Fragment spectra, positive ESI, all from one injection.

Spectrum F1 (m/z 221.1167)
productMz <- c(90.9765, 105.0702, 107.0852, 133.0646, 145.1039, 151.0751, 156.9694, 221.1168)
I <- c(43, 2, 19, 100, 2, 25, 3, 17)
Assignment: Likely formula C13H16O3 ([M+H]+, ion C13H17O3+). Likely class: Benzene and substituted derivatives. Eluted at 5.8 min.
Fragment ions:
m/z 107.0852 C8H11+
m/z 133.0646 C9H9O+ loss of C4H8O2
m/z 151.0751 C9H11O2+ loss of C4H6O
m/z 221.1168 precursor
Possible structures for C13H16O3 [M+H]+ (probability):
Cc1cc(C)cc(C(=O)OCC=CCO)c1 (in silico), p=5%
Cc1ccc(C(=O)OCC=CCO)c(C)c1 (in silico), p=5%
Cc1cccc(C(=O)OCC=CCO)c1C (in silico), p=4%
none of these, p=86%

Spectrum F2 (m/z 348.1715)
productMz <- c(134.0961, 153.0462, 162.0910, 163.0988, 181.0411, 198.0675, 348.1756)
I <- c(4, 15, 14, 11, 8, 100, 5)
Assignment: Likely formula C20H26ClNO2 ([M+H]+, ion C20H27ClNO2+). Eluted at 5.8 min.
Fragment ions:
m/z 153.0462 C9H10Cl+
m/z 162.0910 C10H12NO+
m/z 163.0988 C10H13NO+•
m/z 181.0411 C10H10ClO+
m/z 198.0675 C10H13ClNO+
m/z 348.1756 precursor

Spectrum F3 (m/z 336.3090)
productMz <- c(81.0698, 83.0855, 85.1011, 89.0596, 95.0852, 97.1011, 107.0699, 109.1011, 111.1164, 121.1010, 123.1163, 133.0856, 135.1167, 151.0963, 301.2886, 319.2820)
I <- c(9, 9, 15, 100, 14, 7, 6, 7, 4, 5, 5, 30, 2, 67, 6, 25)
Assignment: [M+NH4]+ of C18H38O4; probably Triethylene Glycol Monododecyl Ether, CCCCCCCCCCCCOCCOCCOCCO or a near isomer. Likely class: Organooxygen compounds. Eluted at 5.8 min.
Fragment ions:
m/z 81.0698 C6H9+
m/z 83.0855 C6H11+
m/z 85.1011 C6H13+
m/z 95.0852 C7H11+
m/z 97.1011 C7H13+
m/z 107.0699 C4H11O3+
m/z 109.1011 C8H13+
m/z 111.1164 C8H15+
m/z 121.1010 C9H13+
m/z 123.1163 C9H15+
m/z 151.0963 C6H15O4+
Possible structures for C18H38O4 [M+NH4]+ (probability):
Triethylene Glycol Monododecyl Ether, CCCCCCCCCCCCOCCOCCOCCO, p=70%
2-[2-[2-(10-methylundecoxy)ethoxy]ethoxy]ethanol, CC(C)CCCCCCCCCOCCOCCOCCO, p=6%
2-[2-[2-(3-methylundecoxy)ethoxy]ethoxy]ethanol, CCCCCCCCC(C)CCOCCOCCOCCO, p=5%
2-[2-[2-(9-methylundecoxy)ethoxy]ethoxy]ethanol, CCC(C)CCCCCCCCOCCOCCOCCO, p=4%
2-[2-[2-(5-methylundecoxy)ethoxy]ethoxy]ethanol, CCCCCCC(C)CCCCOCCOCCOCCO, p=3%
none of these, p=12%

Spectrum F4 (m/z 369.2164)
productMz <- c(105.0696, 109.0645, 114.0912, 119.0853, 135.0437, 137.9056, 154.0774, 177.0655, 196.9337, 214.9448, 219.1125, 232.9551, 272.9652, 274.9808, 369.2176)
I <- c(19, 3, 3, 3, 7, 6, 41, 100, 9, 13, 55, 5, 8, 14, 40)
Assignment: Likely formula C22H28N2O3 ([M+H]+, ion C22H29N2O3+). Eluted at 5.9 min.
Fragment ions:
m/z 105.0696 C8H9+
m/z 135.0437 C8H7O2+
m/z 154.0774 C12H10+•
m/z 177.0655 C9H9N2O2+
m/z 219.1125 C12H15N2O2+
m/z 369.2176 precursor

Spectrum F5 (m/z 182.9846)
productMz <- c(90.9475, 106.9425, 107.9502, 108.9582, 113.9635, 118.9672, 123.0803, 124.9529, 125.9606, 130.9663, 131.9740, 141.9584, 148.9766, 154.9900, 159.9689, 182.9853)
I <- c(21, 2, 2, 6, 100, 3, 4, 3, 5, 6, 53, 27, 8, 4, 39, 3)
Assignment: Reads as inorganic or metal-containing ion. Eluted at 5.9 min.

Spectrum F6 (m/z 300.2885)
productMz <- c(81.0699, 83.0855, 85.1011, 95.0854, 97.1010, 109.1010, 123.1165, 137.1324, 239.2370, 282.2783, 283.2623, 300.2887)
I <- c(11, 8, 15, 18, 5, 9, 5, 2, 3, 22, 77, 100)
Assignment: [M+H]+ of C18H37NO2; probably Palmitoylethanolamide, CCCCCCCCCCCCCCCC(=O)NCCO or a near isomer. Likely class: Organonitrogen compounds. Eluted at 5.9 min.
Fragment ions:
m/z 81.0699 C6H9+
m/z 83.0855 C6H11+
m/z 85.1011 C6H13+
m/z 95.0854 C7H11+
m/z 97.1010 C7H13+
m/z 109.1010 C8H13+
m/z 123.1165 C9H15+
m/z 239.2370 C16H31O+ loss of C2H7NO
m/z 282.2783 C18H36NO+ loss of H2O
m/z 283.2623 C18H35O2+ loss of NH3
m/z 300.2887 precursor
Possible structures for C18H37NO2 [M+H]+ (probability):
Palmitoylethanolamide, CCCCCCCCCCCCCCCC(=O)NCCO, p=76%
2-aminoethyl hexadecanoate, CCCCCCCCCCCCCCCC(=O)OCCN, p=4%
none of these, p=20%

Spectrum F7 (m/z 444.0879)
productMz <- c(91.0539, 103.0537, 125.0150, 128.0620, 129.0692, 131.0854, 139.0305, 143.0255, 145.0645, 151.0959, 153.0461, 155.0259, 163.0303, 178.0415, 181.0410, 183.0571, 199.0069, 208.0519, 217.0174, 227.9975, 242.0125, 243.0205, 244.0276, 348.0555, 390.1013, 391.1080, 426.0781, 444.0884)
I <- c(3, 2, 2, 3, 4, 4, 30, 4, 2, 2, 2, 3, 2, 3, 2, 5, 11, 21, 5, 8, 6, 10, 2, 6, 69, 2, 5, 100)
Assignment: By mass alone: 131.0854 C10H11+, 129.0692 C10H9+. Eluted at 5.9 min.

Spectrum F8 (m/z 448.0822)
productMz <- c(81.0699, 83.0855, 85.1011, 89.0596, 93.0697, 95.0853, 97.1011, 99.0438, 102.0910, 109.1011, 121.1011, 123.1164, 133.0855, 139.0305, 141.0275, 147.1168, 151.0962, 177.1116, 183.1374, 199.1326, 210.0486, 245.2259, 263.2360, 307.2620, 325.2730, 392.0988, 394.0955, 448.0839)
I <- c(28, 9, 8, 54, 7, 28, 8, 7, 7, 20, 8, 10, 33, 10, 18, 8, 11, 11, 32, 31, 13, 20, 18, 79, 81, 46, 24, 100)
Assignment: By mass alone: 147.1168 C11H15+, 133.0855 C6H13O3+, 123.1164 C9H15+, 121.1011 C9H13+, 109.1011 C8H13+, 102.0910 C5H12NO+, 99.0438 C5H7O2+, 97.1011 C7H13+, 95.0853 C7H11+, 93.0697 C7H9+, 89.0596 C4H9O2+, 85.1011 C6H13+, 83.0855 C6H11+, 81.0699 C6H9+. Commonly read as 133.0855 (polyethylene glycol unit), 89.0596 (polyethylene glycol unit), though other structures fit. Eluted at 5.9 min.

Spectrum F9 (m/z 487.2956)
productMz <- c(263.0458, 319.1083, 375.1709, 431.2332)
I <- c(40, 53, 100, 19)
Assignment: Tentatively CC(C)(C)c1cc2c(c(C(C)(C)C)c1)OP(=O)(O)Oc1c(cc(C(C)(C)C)cc1C(C)(C)C)C2 (C29H43O4P, [M+H]+). Likely class: Organic phosphoric acids and derivatives. Eluted at 5.9 min.
Fragment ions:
m/z 263.0458 C13H12O4P+
m/z 319.1083 C17H20O4P+
m/z 375.1709 C21H28O4P+
m/z 431.2332 C25H36O4P+ loss of C4H8
Possible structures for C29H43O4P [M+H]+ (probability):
CC(C)(C)c1cc2c(c(C(C)(C)C)c1)OP(=O)(O)Oc1c(cc(C(C)(C)C)cc1C(C)(C)C)C2, p=54%
CC(C)(C)c1ccc2c(C(C)(C)C)c1Cc1c(C(C)(C)C)ccc(c1C(C)(C)C)OP(=O)(O)O2, p=4%
COP1(=O)Oc2c(cc(C(C)(C)C)cc2C(C)(C)C)-c2cc(C(C)(C)C)cc(C(C)(C)C)c2O1, p=4%
CC(C)(C)c1cc2c(c(C(C)(C)C)c1)Cc1c(cc(C(C)(C)C)cc1C(C)(C)C)OP(=O)(O)O2, p=4%
none of these, p=34%

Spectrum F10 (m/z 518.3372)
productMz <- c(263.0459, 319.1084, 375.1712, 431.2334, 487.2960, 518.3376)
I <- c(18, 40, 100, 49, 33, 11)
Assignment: Losses from the precursor: CH5N to 487.2960. Formula candidates: C30H49NO4P+, score 0.19. Eluted at 5.9 min.

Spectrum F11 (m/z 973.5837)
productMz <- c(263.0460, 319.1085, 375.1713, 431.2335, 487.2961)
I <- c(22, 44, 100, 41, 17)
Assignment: Best ion formula, uncertain: C58H87O8P2+. Eluted at 5.9 min.
Fragment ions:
m/z 263.0460 C13H12O4P+
m/z 319.1085 C17H20O4P+
m/z 375.1713 C21H28O4P+
m/z 431.2335 C25H36O4P+
m/z 487.2961 C29H44O4P+
Possible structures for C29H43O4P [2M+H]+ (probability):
CC(C)(C)c1cc2c(c(C(C)(C)C)c1)OP(=O)(O)Oc1c(cc(C(C)(C)C)cc1C(C)(C)C)C2, p=30%
none of these, p=70%

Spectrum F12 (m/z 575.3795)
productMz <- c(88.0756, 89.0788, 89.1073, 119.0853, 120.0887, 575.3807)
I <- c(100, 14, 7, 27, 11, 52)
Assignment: Likely Antioxidant 1024, CC(C)(C)c1cc(CCC(=O)NNC(=O)CCc2cc(C(C)(C)C)c(O)c(C(C)(C)C)c2)cc(C(C)(C)C)c1O (C34H52N2O4, [M+Na]+). Likely class: Benzene and substituted derivatives. Another ion of the same compound would help confirm this. Eluted at 6.0 min.
Fragment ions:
m/z 88.0756 C4H10NO+
m/z 89.1073 C4H13N2+
m/z 119.0853 C9H11+
m/z 575.3807 precursor

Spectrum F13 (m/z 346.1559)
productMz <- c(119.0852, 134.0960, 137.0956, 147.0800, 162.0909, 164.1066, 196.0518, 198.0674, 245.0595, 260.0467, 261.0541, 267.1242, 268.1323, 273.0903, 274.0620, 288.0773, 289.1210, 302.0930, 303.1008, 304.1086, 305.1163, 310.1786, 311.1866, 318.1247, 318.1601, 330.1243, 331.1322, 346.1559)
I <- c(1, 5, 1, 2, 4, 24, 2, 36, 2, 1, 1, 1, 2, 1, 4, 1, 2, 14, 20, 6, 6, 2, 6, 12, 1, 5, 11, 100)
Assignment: Likely formula C20H24ClNO2 ([M+H]+, ion C20H25ClNO2+). Eluted at 6.0 min.
Fragment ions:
m/z 134.0960 C9H12N+
m/z 147.0800 C10H11O+
m/z 162.0909 C10H12NO+
m/z 164.1066 C10H14NO+
m/z 196.0518 C10H11ClNO+
m/z 198.0674 C10H13ClNO+
m/z 268.1323 C17H18NO2+ loss of C3H7Cl
m/z 274.0620 C15H13ClNO2+ loss of C5H12
m/z 288.0773 C16H15ClNO2+ loss of C4H10
m/z 302.0930 C17H17ClNO2+ loss of C3H8
m/z 303.1008 C17H18ClNO2+•
m/z 304.1086 C17H19ClNO2+ loss of C3H6
m/z 305.1163 C17H20ClNO2+•
m/z 310.1786 C20H24NO2+ loss of HCl
m/z 311.1866 C20H25NO2+•
m/z 318.1247 C18H21ClNO2+ loss of C2H4
m/z 330.1243 C19H21ClNO2+ loss of CH4
m/z 331.1322 C19H22ClNO2+•
m/z 346.1559 precursor
Possible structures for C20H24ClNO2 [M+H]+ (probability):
CC1=CC(=O)C(C(C)C)=CC1=Nc1cc(C(C)C)c(O)c(Cl)c1C (in silico), p=11%
none of these, p=89%

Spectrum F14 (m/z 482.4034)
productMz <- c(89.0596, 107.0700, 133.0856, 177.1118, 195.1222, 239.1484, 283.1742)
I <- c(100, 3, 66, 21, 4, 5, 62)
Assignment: Likely formula C25H52O7 ([M+NH4]+, ion C25H56NO7+). Likely class: Organooxygen compounds. Eluted at 6.0 min.
Fragment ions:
m/z 195.1222 C8H19O5+
m/z 239.1484 C10H23O6+
m/z 283.1742 C12H27O7+
Possible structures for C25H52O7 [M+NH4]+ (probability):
CCCCCCCCCCCCCOCCOCCOCCOCCOCCOCCO, p=27%
CCCCCCCCCCCC(C)OCCOCCOCCOCCOCCOCCO (in silico), p=8%
none of these, p=65%

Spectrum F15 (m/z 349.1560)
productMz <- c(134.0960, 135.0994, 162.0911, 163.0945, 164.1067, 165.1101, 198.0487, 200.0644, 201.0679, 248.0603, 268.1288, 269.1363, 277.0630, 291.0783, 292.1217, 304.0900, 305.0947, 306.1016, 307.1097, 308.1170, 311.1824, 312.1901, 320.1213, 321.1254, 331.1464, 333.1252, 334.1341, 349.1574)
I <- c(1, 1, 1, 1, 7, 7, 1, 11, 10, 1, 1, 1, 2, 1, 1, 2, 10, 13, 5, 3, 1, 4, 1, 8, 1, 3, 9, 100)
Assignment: Losses from the precursor: C2H4 to 321.1254, C3H6 to 307.1097. By mass alone: 164.1067 C10H14NO+, 134.0960 C9H12N+. Eluted at 6.0 min.

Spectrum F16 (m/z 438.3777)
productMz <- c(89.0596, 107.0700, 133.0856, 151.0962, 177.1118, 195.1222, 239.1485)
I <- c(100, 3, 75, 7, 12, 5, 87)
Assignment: Likely formula C23H48O6 ([M+NH4]+, ion C23H52NO6+). Likely class: Organooxygen compounds. Eluted at 6.0 min.
Fragment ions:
m/z 151.0962 C6H15O4+
m/z 195.1222 C8H19O5+
m/z 239.1485 C10H23O6+
Possible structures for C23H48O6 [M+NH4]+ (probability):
2-[2-[2-[2-(2-tridecoxyethoxy)ethoxy]ethoxy]ethoxy]ethanol, CCCCCCCCCCCCCOCCOCCOCCOCCOCCO, p=20%
CCCCCCCCCCCC(C)OCCOCCOCCOCCOCCO (in silico), p=11%
none of these, p=69%

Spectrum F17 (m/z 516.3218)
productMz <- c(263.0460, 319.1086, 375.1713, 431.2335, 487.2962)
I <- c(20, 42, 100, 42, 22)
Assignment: Best ion formula, uncertain: C32H42N3O3+. This scan alone may not settle the call. Eluted at 6.1 min.

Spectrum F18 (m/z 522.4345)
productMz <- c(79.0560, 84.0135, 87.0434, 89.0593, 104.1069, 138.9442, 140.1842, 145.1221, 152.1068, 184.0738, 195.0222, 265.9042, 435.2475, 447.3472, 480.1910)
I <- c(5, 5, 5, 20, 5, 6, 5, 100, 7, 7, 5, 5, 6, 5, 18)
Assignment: Likely formula C28H56O7 ([M+NH4]+, ion C28H60NO7+). This scan alone may not settle the call. Eluted at 6.1 min.
Fragment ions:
m/z 87.0434 C4H7O2+
m/z 145.1221 C8H17O2+
m/z 152.1068 C9H14NO+

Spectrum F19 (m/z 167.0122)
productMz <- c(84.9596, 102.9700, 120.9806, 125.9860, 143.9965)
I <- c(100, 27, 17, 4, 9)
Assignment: Reads as inorganic or metal-containing ion. Eluted at 6.1 min.

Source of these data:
Organism or sample type: Homo sapiens
Instrument: Q Exactive
Preparation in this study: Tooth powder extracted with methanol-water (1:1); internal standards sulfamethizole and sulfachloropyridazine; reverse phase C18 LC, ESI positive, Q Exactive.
Clinical group: no disease reported
Method: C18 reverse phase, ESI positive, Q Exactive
Material: tooth powder
Extract: methanol-water (1:1)
Data set: phase2 1000 teeth
Tags: Teeth, Stains
Accession: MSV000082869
